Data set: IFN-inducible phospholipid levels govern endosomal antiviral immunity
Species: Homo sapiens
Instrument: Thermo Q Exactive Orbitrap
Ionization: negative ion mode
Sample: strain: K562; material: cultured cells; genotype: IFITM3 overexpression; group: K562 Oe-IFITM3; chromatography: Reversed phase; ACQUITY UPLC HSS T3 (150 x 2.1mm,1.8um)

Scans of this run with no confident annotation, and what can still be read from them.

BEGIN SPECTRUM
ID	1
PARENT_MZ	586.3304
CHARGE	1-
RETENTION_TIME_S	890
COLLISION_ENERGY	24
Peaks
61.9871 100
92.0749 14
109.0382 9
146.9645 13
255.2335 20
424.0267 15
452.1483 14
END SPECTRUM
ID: Candidate ion formulas, none certain: C26H54NO9P2- (77% of fragment height).

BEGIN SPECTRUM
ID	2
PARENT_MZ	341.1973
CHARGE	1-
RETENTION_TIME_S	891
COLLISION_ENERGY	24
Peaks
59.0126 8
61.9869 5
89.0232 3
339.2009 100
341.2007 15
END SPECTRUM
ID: Ion formula probably C19H31O3S-. The selected precursor is its M+2 isotope peak. The spectrum may be mixed.

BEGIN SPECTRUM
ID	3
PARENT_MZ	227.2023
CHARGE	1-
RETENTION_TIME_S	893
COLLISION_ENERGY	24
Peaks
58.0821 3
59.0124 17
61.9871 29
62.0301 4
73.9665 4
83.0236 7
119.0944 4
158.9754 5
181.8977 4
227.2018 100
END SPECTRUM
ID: Ion formula probably C14H27O2-.

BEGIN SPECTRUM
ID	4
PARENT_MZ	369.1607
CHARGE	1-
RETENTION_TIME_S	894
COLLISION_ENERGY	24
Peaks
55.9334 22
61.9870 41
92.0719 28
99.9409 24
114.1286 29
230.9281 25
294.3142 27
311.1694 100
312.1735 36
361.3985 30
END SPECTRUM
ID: Unassigned.

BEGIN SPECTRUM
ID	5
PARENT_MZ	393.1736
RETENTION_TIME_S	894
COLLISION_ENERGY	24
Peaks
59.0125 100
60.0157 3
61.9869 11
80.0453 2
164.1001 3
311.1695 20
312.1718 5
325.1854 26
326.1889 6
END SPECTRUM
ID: Candidate ion formulas, none certain: C21H26FO6- (72% of fragment height).

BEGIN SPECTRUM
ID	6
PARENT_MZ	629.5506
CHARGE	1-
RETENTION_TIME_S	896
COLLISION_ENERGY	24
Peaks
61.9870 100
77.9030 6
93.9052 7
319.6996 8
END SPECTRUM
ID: Reads as inorganic or metal-containing ion.

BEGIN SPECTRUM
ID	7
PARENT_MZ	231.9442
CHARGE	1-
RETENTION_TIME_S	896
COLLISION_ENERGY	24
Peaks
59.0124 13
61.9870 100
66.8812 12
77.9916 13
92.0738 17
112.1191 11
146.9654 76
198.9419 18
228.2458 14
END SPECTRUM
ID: Reads as inorganic or metal-containing ion.

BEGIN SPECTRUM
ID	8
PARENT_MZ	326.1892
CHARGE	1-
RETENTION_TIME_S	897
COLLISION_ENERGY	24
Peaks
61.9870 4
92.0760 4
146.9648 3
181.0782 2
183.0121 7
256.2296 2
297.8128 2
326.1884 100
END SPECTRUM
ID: Ion formula probably C18H29O3S-. The selected precursor is its M+1 isotope peak.

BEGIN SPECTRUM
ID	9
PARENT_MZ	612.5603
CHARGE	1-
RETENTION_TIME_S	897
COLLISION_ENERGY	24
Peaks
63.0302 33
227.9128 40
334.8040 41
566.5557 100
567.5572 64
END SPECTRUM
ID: Ion formula probably C37H74NO5-.
Assigned peaks: 566.5557 = C36H72NO3- (CH2O2 lost)

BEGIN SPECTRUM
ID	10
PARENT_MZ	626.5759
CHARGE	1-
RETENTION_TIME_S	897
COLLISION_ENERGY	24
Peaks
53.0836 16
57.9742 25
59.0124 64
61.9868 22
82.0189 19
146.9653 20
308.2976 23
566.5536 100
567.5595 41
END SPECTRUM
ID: Ion formula probably C38H76NO5-. A better scan would help confirm this.

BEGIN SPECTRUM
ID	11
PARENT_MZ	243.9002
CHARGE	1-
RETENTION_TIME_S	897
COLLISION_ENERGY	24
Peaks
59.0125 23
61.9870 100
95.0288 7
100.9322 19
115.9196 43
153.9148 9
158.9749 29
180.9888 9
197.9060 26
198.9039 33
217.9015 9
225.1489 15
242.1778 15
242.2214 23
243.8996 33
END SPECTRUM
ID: Reads as inorganic or metal-containing ion.

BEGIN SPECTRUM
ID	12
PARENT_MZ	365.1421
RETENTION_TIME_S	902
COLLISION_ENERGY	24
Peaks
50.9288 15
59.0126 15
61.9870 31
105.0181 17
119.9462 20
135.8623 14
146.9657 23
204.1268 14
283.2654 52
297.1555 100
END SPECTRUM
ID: Unassigned.

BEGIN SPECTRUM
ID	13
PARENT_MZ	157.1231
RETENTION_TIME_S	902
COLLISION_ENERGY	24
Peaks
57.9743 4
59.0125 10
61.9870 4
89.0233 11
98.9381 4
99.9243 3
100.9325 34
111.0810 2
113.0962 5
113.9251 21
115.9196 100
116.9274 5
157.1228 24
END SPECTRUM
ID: Ion formula probably C9H17O2-. Some main peaks are unassigned, so the spectrum may be mixed. The spectrum may be mixed.

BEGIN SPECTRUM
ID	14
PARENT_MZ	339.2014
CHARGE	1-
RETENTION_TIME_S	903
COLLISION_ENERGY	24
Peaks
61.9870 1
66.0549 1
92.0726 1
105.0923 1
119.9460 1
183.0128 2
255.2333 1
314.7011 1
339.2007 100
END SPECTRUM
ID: Ion formula probably C19H31O3S-.

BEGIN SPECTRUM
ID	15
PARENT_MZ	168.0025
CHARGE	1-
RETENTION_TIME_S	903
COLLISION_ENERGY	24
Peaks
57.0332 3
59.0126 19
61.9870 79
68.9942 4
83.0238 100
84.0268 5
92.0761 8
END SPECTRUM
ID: No confident match or formula.

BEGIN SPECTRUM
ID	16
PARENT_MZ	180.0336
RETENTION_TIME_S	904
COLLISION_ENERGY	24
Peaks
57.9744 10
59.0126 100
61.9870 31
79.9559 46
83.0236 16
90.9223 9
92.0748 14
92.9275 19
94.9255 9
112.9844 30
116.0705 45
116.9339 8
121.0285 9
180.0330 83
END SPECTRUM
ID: Unassigned.

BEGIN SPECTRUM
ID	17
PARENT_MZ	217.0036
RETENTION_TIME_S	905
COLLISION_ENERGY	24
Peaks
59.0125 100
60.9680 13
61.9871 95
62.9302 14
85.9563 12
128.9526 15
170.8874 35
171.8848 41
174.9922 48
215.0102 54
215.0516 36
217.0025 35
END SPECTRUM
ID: Neutral losses: C2H2O to 174.9922.

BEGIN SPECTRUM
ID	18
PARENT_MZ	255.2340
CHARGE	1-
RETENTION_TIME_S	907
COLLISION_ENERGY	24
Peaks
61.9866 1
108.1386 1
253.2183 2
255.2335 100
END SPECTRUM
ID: Ion formula probably C16H31O2-.

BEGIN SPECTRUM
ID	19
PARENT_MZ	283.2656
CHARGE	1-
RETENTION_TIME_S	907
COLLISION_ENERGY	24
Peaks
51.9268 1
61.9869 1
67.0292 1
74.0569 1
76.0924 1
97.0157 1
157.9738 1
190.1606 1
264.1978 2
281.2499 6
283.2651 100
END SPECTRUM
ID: The ion is C18H35O2-.
